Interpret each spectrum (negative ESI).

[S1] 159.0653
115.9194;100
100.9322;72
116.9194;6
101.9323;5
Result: Reads as inorganic or metal-containing ion. The spectrum may be mixed. RT = 527 s Collision energy 21.5.

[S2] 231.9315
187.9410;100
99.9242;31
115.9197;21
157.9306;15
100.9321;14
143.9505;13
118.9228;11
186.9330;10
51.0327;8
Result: Reads as inorganic or metal-containing ion. RT = 527 s Collision energy 21.5.

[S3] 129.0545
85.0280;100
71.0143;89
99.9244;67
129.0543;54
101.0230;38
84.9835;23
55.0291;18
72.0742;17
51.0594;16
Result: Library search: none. No formula scored well. Losses from the precursor: C2H4 to 101.0230. The spectrum may be mixed. RT = 527 s Collision energy 21.5.

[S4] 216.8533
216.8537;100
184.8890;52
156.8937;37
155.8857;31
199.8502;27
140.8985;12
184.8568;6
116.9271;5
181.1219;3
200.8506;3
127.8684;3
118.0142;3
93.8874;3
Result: Reads as inorganic or metal-containing ion. The spectrum may be mixed. RT = 528 s Collision energy 21.5.

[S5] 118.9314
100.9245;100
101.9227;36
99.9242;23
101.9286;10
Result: Reads as inorganic or metal-containing ion. The spectrum may be mixed. RT = 528 s Collision energy 21.5.

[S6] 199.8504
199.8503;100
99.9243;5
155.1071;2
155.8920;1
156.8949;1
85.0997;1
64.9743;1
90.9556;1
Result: Reads as inorganic or metal-containing ion. RT = 528 s Collision energy 21.5.

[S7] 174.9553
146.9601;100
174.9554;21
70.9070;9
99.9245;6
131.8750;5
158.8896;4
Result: Reads as inorganic or metal-containing ion. RT = 528 s Collision energy 21.5.

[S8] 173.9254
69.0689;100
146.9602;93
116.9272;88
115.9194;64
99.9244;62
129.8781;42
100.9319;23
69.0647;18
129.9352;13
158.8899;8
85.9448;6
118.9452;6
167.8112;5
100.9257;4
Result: Reads as inorganic or metal-containing ion. RT = 529 s Collision energy 21.5.

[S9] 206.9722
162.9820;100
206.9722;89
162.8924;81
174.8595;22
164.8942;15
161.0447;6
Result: Reads as inorganic or metal-containing ion. The spectrum may be mixed. RT = 529 s Collision energy 21.5.

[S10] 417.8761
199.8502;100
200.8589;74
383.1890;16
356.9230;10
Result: Reads as inorganic or metal-containing ion. RT = 529 s Collision energy 21.5.

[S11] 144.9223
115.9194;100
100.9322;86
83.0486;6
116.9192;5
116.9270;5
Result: Reads as inorganic or metal-containing ion. RT = 530 s Collision energy 21.5.

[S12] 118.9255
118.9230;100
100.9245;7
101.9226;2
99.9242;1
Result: Reads as inorganic or metal-containing ion. RT = 530 s Collision energy 21.5.

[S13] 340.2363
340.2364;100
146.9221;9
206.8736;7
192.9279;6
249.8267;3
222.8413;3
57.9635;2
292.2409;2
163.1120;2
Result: Ion formula C23H31O2-; adduct and structure open. What was isolated is the M+1 isotope of that ion. RT = 531 s Collision energy 21.5.

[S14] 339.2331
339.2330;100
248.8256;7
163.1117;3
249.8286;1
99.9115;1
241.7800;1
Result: Ion formula C23H31O2-; adduct and structure open. RT = 532 s Collision energy 21.5.

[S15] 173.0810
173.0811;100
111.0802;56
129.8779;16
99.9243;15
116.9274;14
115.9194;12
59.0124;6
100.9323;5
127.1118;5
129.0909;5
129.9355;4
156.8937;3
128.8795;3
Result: Reads as inorganic or metal-containing ion. A better scan would help confirm this. RT = 532 s Collision energy 21.5.

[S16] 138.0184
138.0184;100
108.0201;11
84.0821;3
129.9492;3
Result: Reads as inorganic or metal-containing ion. A better scan would help confirm this. RT = 532 s Collision energy 21.5.

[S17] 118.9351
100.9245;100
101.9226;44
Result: Reads as inorganic or metal-containing ion. A better scan would help confirm this. The spectrum may be mixed. RT = 532 s Collision energy 21.5.

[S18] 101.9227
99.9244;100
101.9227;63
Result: Reads as inorganic or metal-containing ion. A better scan would help confirm this. The spectrum may be mixed. RT = 532 s Collision energy 21.5.

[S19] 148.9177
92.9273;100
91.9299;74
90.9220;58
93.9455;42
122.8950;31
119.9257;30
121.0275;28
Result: Reads as inorganic or metal-containing ion. The spectrum may be mixed. RT = 532 s Collision energy 21.5.

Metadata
Organism or sample type: Solanum lycopersicum
Acquired on: Thermo Q Exactive Plus Orbitrap
Study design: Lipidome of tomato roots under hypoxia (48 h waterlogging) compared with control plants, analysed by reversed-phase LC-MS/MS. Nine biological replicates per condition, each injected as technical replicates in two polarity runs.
Treatment: control (no waterlogging)
Material: roots
Extract: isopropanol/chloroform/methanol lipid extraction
Method: C30 reversed phase, negative mode
Strain: Moneymaker
Study: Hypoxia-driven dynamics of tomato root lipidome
